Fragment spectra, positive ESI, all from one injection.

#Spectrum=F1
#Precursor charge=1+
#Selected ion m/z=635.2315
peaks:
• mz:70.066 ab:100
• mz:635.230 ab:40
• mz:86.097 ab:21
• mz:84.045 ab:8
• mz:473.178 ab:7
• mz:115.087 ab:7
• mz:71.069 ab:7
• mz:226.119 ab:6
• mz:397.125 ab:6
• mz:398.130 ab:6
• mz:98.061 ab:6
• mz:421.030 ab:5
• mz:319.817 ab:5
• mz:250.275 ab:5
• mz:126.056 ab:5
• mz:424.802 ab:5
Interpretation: Small ions: 115.087 C5H11N2O+, 98.061 C5H8NO+, 86.097 C5H12N+, 84.045 C4H6NO+, 70.066 C4H8N+. Commonly read as 86.097 (leucine or isoleucine immonium), 70.066 (proline immonium), though other structures fit. It comes off at 2.5 min.

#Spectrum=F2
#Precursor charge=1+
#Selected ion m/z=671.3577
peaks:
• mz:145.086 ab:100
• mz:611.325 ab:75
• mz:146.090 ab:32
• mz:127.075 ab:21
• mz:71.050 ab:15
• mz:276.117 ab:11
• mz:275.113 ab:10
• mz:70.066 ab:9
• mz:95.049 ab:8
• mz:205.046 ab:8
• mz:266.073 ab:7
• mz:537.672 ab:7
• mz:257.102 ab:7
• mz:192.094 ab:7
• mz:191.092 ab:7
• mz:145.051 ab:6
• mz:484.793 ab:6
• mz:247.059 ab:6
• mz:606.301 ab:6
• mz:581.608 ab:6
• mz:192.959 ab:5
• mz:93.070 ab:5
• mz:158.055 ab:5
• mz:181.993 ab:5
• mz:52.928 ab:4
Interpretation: Small ions: 145.086 C7H13O3+, 145.051 C7H5N4+, 127.075 C7H11O2+, 95.049 C6H7O+, 93.070 C7H9+, 71.050 C4H7O+, 70.066 C4H8N+. It comes off at 2.7 min.

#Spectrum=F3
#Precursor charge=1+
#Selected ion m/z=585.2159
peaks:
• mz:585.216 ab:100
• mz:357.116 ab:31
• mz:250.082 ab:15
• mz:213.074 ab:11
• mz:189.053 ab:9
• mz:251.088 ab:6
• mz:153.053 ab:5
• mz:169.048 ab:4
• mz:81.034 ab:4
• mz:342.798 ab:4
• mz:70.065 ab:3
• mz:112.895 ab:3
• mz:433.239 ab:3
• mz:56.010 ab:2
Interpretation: Small ions: 81.034 C5H5O+, 70.065 C4H8N+. It comes off at 2.8 min.

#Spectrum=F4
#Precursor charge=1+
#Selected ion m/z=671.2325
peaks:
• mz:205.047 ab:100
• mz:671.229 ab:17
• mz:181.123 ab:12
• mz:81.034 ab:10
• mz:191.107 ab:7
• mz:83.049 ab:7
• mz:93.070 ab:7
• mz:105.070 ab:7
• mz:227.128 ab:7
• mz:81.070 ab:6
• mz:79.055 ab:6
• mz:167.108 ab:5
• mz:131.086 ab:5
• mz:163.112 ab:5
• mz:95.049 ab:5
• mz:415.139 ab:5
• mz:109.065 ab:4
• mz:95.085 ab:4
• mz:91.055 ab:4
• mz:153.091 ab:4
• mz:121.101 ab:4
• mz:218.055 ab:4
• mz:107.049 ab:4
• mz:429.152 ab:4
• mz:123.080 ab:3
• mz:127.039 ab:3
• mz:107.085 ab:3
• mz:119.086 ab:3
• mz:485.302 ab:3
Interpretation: Small ions: 131.086 C10H11+, 105.070 C8H9+, 93.070 C7H9+, 83.049 C5H7O+, 81.070 C6H9+, 81.034 C5H5O+, 79.055 C6H7+. It comes off at 3.0 min.

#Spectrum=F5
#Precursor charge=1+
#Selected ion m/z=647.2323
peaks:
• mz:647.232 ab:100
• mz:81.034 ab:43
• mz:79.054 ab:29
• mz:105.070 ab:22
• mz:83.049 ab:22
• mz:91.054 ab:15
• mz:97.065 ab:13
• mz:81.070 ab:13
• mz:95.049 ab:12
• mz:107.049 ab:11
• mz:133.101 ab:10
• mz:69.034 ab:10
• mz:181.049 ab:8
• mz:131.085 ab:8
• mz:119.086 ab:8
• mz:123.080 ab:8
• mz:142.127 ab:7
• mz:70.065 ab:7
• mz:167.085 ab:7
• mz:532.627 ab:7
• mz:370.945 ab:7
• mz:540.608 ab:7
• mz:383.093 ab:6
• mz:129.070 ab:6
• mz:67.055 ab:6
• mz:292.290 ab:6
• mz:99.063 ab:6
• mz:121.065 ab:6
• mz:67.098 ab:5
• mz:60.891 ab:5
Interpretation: Small ions: 133.101 C10H13+, 131.085 C10H11+, 129.070 C10H9+, 123.080 C8H11O+, 121.065 C8H9O+, 119.086 C9H11+, 107.049 C7H7O+, 105.070 C8H9+, 97.065 C6H9O+, 95.049 C6H7O+, 91.054 C7H7+, 83.049 C5H7O+, 81.070 C6H9+, 81.034 C5H5O+, 79.054 C6H7+, 70.065 C4H8N+, 69.034 C4H5O+, 67.055 C5H7+. Commonly read as 91.054 (benzyl or tropylium), 70.065 (proline immonium), though other structures fit. It comes off at 3.1 min.

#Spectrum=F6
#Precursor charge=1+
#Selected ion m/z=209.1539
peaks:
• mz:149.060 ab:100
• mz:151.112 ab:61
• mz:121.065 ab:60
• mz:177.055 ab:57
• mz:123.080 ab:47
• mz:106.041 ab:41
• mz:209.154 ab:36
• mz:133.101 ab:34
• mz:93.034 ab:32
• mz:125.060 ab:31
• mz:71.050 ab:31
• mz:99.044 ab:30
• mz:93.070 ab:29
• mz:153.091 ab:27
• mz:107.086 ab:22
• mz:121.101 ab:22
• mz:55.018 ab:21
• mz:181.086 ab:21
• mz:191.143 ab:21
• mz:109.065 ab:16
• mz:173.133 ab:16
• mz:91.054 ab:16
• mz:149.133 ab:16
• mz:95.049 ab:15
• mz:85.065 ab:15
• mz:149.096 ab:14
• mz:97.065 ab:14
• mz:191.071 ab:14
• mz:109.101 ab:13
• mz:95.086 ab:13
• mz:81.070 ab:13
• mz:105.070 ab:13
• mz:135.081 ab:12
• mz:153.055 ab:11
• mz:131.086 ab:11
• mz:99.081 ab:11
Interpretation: C13H21O2+; most likely C13H20O2 as [M+H]+. No structure assigned. (p = 0.91). It comes off at 3.2 min.
Annotated peaks: 55.018: C3H3O+; 71.050: C4H7O+; 81.070: C6H9+; 85.065: C5H9O+; 91.054: C7H7+; 93.034: C6H5O+; 93.070: C7H9+; 95.049: C6H7O+; 95.086: C7H11+; 97.065: C6H9O+; 99.044: C5H7O2+; 99.081: C6H11O+; 105.070: C8H9+; 106.041: C7H6O+•; 107.086: C8H11+; 109.065: C7H9O+; 109.101: C8H13+; 121.065: C8H9O+ (C5H12O lost); 121.101: C9H13+ (C4H8O2 lost); 123.080: C8H11O+ (C5H10O lost); 125.060: C7H9O2+ (C6H12 lost); 131.086: C10H11+ (C3H10O2 lost); 133.101: C10H13+ (C3H8O2 lost); 135.081: C9H11O+ (C4H10O lost); 149.096: C10H13O+ (C3H8O lost); 149.133: C11H17+ (C2H4O2 lost); 151.112: C10H15O+ (C3H6O lost); 153.091: C9H13O2+ (C4H8 lost); 173.133: C13H17+ (2 H2O lost); 191.143: C13H19O+ (H2O lost); 209.154: C13H21O2+ (precursor)

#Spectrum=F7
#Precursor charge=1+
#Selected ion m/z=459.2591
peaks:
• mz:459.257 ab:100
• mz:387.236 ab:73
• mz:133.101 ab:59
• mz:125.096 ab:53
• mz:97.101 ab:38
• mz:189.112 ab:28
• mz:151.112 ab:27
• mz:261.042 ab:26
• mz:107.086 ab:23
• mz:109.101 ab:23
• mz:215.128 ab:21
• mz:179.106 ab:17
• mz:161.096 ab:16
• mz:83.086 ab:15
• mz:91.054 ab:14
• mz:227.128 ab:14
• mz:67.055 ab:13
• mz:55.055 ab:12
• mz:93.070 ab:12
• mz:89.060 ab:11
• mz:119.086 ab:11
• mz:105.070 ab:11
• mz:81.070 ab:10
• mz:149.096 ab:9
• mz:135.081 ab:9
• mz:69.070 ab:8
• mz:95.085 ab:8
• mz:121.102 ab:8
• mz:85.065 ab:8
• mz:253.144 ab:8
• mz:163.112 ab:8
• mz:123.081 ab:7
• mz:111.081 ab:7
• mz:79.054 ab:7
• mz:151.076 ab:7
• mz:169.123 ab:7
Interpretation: Best ion formula, uncertain: C23H39O9+. (p = 0.83). It comes off at 3.8 min.
Annotated peaks: 55.055: C4H7+; 67.055: C5H7+; 69.070: C5H9+; 79.054: C6H7+; 81.070: C6H9+; 83.086: C6H11+; 85.065: C5H9O+; 89.060: C4H9O2+; 91.054: C7H7+; 93.070: C7H9+; 95.085: C7H11+; 97.101: C7H13+; 105.070: C8H9+; 107.086: C8H11+; 109.101: C8H13+; 111.081: C7H11O+; 119.086: C9H11+; 121.102: C9H13+; 123.081: C8H11O+; 125.096: C8H13O+; 133.101: C10H13+; 135.081: C9H11O+; 149.096: C10H13O+; 151.076: C9H11O2+; 151.112: C10H15O+; 161.096: C11H13O+; 163.112: C11H15O+; 169.123: C10H17O2+; 179.106: C11H15O2+; 189.112: C9H17O4+; 215.128: C11H19O4+; 227.128: C12H19O4+; 253.144: C14H21O4+; 459.257: C23H39O9+ (precursor)

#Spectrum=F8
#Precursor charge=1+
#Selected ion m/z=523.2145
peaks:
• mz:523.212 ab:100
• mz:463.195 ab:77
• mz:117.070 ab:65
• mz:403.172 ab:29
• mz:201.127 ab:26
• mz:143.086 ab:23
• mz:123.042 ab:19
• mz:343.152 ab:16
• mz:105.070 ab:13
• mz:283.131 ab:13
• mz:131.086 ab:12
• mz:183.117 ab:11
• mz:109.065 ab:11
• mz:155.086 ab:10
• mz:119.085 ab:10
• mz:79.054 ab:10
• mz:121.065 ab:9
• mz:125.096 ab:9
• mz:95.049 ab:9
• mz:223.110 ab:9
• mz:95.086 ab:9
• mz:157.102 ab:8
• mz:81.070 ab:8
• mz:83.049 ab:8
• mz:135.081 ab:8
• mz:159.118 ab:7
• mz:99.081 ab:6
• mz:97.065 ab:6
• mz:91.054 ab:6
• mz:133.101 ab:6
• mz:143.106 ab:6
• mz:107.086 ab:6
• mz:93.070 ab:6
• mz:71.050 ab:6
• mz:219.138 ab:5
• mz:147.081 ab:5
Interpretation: Formula candidates: C24H36NaO11+ (score 0.28, explains 100%). Losses from the precursor: C2H4O2 to 463.195, C6H12O6 to 343.152. Small ions: 157.102 C12H13+, 155.086 C12H11+, 143.086 C11H11+, 135.081 C9H11O+, 133.101 C10H13+, 131.086 C10H11+, 125.096 C8H13O+, 121.065 C8H9O+, 119.085 C9H11+, 117.070 C9H9+, 109.065 C7H9O+, 107.086 C8H11+, 105.070 C8H9+, 99.081 C6H11O+, 97.065 C6H9O+, 95.086 C7H11+, 95.049 C6H7O+, 93.070 C7H9+, 91.054 C7H7+, 83.049 C5H7O+, 81.070 C6H9+, 79.054 C6H7+, 71.050 C4H7O+. It comes off at 4.1 min.

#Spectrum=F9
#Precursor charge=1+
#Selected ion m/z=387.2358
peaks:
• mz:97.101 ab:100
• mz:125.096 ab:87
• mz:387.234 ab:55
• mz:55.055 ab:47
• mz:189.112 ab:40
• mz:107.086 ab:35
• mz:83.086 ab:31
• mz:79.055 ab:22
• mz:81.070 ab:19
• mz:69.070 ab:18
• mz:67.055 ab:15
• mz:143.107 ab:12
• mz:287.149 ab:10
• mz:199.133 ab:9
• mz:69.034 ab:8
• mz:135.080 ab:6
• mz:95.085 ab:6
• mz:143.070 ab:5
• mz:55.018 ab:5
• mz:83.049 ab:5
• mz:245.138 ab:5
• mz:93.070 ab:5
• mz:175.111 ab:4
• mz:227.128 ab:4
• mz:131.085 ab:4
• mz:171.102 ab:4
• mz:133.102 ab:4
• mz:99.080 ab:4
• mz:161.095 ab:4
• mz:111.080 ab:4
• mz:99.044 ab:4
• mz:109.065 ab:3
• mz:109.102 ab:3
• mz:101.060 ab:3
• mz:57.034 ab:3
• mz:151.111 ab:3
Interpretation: Formula candidates: C18H36NaO7+ (score 0.16, explains 96%). Small ions: 143.107 C8H15O2+, 143.070 C7H11O3+, 135.080 C9H11O+, 125.096 C8H13O+, 107.086 C8H11+, 97.101 C7H13+, 95.085 C7H11+, 83.086 C6H11+, 81.070 C6H9+, 79.055 C6H7+, 69.070 C5H9+, 69.034 C4H5O+, 67.055 C5H7+, 55.055 C4H7+, 55.018 C3H3O+. It comes off at 4.2 min.

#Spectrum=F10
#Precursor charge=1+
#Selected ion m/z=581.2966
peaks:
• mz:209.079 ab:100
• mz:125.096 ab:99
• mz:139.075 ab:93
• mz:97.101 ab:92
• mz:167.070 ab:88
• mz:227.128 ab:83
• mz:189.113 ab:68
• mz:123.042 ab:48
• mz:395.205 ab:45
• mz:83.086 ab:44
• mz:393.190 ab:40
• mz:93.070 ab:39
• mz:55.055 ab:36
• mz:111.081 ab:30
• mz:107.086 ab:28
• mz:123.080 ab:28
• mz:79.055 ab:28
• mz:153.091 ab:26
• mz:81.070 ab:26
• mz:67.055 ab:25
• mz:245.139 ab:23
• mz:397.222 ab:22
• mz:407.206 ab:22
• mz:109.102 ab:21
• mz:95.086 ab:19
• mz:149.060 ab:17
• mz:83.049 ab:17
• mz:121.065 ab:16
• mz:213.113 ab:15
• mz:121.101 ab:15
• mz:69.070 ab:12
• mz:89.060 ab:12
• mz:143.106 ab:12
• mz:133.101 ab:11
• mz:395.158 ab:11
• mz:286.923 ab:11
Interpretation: Formula candidates: C28H47ClN2NaO7+ (score 0.09, explains 100%). Small ions: 143.106 C8H15O2+, 133.101 C10H13+, 125.096 C8H13O+, 123.080 C8H11O+, 121.101 C9H13+, 121.065 C8H9O+, 111.081 C7H11O+, 109.102 C8H13+, 107.086 C8H11+, 97.101 C7H13+, 95.086 C7H11+, 93.070 C7H9+, 89.060 C4H9O2+, 83.086 C6H11+, 83.049 C5H7O+, 81.070 C6H9+, 79.055 C6H7+, 69.070 C5H9+, 67.055 C5H7+, 55.055 C4H7+. It comes off at 4.4 min.

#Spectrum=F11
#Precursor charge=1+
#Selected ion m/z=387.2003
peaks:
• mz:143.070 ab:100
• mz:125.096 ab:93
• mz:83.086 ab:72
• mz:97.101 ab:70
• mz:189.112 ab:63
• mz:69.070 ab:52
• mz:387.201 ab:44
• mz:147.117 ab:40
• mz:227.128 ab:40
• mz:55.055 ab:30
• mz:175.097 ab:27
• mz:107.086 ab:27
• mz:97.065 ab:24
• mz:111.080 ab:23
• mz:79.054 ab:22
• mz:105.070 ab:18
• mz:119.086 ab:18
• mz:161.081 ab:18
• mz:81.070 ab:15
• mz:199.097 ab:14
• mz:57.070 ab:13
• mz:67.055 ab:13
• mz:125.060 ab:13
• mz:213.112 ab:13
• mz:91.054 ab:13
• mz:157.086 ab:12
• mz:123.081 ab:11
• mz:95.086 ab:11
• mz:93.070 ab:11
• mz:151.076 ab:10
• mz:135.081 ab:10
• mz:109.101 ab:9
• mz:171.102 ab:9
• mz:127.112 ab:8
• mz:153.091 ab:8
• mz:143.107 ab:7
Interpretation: C19H31O8+; most likely C19H30O8 as [M+H]+. No structure assigned. (p = 0.78). It comes off at 4.4 min.
Annotated peaks: 55.055: C4H7+; 57.070: C4H9+; 67.055: C5H7+; 69.070: C5H9+; 79.054: C6H7+; 81.070: C6H9+; 83.086: C6H11+; 91.054: C7H7+; 93.070: C7H9+; 95.086: C7H11+; 97.065: C6H9O+; 97.101: C7H13+; 105.070: C8H9+; 107.086: C8H11+; 109.101: C8H13+; 111.080: C7H11O+; 119.086: C9H11+; 123.081: C8H11O+; 125.060: C7H9O2+; 125.096: C8H13O+; 127.112: C8H15O+; 135.081: C9H11O+; 143.070: C7H11O3+; 143.107: C8H15O2+; 147.117: C11H15+; 151.076: C9H11O2+; 153.091: C9H13O2+; 157.086: C8H13O3+; 161.081: C7H13O4+; 171.102: C9H15O3+; 175.097: C8H15O4+; 189.112: C9H17O4+; 199.097: C10H15O4+; 213.112: C11H17O4+; 227.128: C12H19O4+; 387.201: C19H31O8+ (precursor)

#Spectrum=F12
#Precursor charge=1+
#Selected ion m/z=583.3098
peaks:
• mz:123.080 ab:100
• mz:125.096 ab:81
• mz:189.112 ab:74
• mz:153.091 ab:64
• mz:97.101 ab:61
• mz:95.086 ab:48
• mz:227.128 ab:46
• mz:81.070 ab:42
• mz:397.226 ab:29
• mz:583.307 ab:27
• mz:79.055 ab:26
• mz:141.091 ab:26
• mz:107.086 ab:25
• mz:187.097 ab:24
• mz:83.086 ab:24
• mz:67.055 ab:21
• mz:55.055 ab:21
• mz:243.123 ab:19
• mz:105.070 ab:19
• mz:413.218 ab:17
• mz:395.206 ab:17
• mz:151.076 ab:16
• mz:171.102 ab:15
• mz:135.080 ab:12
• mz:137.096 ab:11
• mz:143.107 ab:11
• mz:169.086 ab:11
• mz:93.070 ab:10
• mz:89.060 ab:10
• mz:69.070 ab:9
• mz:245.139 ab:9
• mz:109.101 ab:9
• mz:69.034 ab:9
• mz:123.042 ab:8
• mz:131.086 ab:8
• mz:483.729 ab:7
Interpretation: Formula candidates: C30H47O11+ (score 0.11, explains 95%). Small ions: 171.102 C9H15O3+, 169.086 C9H13O3+, 153.091 C9H13O2+, 151.076 C9H11O2+, 143.107 C8H15O2+, 141.091 C8H13O2+, 137.096 C9H13O+, 135.080 C9H11O+, 131.086 C10H11+, 125.096 C8H13O+, 123.080 C8H11O+, 109.101 C8H13+, 107.086 C8H11+, 105.070 C8H9+, 97.101 C7H13+, 95.086 C7H11+, 93.070 C7H9+, 89.060 C4H9O2+, 83.086 C6H11+, 81.070 C6H9+, 79.055 C6H7+, 69.070 C5H9+, 69.034 C4H5O+, 67.055 C5H7+, 55.055 C4H7+. It comes off at 4.6 min.

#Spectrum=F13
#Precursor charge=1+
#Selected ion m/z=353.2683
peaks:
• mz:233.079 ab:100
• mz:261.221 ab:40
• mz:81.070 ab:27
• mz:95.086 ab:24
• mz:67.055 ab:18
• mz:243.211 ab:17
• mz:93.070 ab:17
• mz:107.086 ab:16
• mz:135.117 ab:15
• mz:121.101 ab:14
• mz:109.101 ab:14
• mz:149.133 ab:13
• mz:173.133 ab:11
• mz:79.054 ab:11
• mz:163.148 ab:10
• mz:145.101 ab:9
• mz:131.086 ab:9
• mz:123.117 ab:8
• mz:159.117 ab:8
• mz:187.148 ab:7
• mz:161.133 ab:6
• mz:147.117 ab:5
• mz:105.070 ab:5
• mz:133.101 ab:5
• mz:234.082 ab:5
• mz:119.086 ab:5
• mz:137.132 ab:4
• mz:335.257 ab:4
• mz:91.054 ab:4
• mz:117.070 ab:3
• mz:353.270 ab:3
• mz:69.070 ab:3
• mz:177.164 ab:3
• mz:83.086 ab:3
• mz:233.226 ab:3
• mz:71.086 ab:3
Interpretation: Composition C21H37O4+; not identified further. (p = 1.00). It comes off at 5.0 min.
Annotated peaks: 67.055: C5H7+; 79.054: C6H7+; 81.070: C6H9+; 91.054: C7H7+; 93.070: C7H9+; 95.086: C7H11+; 105.070: C8H9+; 107.086: C8H11+; 109.101: C8H13+; 119.086: C9H11+; 121.101: C9H13+; 123.117: C9H15+; 131.086: C10H11+; 133.101: C10H13+; 135.117: C10H15+; 137.132: C10H17+; 145.101: C11H13+; 147.117: C11H15+; 149.133: C11H17+; 159.117: C12H15+; 161.133: C12H17+; 163.148: C12H19+; 173.133: C13H17+; 187.148: C14H19+; 243.211: C18H27+; 261.221: C18H29O+ (C3H8O3 lost); 353.270: C21H37O4+ (precursor)

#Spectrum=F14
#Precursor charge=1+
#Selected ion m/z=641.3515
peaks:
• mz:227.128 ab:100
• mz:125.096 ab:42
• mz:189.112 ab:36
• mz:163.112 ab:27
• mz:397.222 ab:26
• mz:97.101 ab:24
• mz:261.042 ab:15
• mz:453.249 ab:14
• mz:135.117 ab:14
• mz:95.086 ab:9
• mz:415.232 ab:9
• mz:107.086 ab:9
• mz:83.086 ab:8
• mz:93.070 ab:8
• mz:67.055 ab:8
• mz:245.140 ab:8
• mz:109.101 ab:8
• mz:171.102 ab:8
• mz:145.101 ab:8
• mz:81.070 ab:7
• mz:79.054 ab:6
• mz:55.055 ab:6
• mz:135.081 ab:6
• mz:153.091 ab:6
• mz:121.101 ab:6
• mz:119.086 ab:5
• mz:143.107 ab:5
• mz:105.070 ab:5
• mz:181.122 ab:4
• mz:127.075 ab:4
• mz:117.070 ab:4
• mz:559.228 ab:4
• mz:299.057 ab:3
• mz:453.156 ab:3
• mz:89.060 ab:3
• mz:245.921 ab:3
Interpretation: Best ion formula, uncertain: C31H54NaO12+. Another ion of the same compound would help confirm this. (p = 0.65). It comes off at 5.0 min.
Annotated peaks: 55.055: C4H7+; 67.055: C5H7+; 79.054: C6H7+; 81.070: C6H9+; 83.086: C6H11+; 93.070: C7H9+; 95.086: C7H11+; 97.101: C7H13+; 105.070: C8H9+; 107.086: C8H11+; 109.101: C8H13+; 119.086: C9H11+; 121.101: C9H13+; 125.096: C8H13O+; 135.081: C9H11O+; 135.117: C10H15+; 143.107: C8H15O2+; 145.101: C11H13+; 153.091: C9H13O2+; 163.112: C11H15O+; 171.102: C9H15O3+; 189.112: C9H17O4+; 227.128: C12H19O4+; 397.222: C21H33O7+; 415.232: C21H35O8+; 453.249: C24H37O8+

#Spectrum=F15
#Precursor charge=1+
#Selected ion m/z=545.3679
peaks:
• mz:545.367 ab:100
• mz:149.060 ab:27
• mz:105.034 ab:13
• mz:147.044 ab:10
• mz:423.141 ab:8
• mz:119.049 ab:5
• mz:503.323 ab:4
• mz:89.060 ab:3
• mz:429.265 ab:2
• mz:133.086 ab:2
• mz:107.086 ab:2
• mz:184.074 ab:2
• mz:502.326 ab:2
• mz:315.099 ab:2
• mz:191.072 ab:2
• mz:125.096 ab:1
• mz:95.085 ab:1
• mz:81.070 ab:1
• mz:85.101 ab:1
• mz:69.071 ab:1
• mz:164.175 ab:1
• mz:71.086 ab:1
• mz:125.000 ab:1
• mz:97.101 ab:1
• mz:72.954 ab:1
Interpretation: Best ion formula, uncertain: C27H54NaO9+. Another ion of the same compound would help confirm this. (p = 0.54). It comes off at 5.0 min.
Annotated peaks: 69.071: C5H9+; 71.086: C5H11+; 81.070: C6H9+; 85.101: C6H13+; 89.060: C4H9O2+; 95.085: C7H11+; 105.034: C7H5O+; 107.086: C8H11+; 119.049: C8H7O+; 125.096: C8H13O+; 133.086: C6H13O3+; 147.044: C9H7O2+; 149.060: C9H9O2+; 545.367: C27H54NaO9+ (precursor)

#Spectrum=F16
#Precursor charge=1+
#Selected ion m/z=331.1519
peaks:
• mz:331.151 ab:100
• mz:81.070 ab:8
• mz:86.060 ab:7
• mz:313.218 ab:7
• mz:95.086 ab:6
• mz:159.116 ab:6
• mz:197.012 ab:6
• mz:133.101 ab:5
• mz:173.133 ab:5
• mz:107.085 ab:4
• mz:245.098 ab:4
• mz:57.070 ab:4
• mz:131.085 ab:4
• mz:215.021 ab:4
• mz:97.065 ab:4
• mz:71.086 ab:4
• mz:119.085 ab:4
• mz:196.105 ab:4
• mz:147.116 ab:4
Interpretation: Best ion formula, uncertain: C17H24NaO5+. (p = 0.65). It comes off at 5.3 min.
Annotated peaks: 57.070: C4H9+; 71.086: C5H11+; 81.070: C6H9+; 95.086: C7H11+; 97.065: C6H9O+; 107.085: C8H11+; 119.085: C9H11+; 131.085: C10H11+; 133.101: C10H13+; 159.116: C12H15+; 173.133: C13H17+; 331.151: C17H24NaO5+ (precursor)

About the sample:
Organism or sample type: Homo sapiens
Instrument: Q Exactive
Material: saliva swab
Extract: methanol-water (4:1)
Method: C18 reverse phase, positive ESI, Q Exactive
Time: day 19
Treatment: bacteriophage therapy with antibiotics
Clinical group: Staphylococcus aureus device infection
Study: Bacteriophage
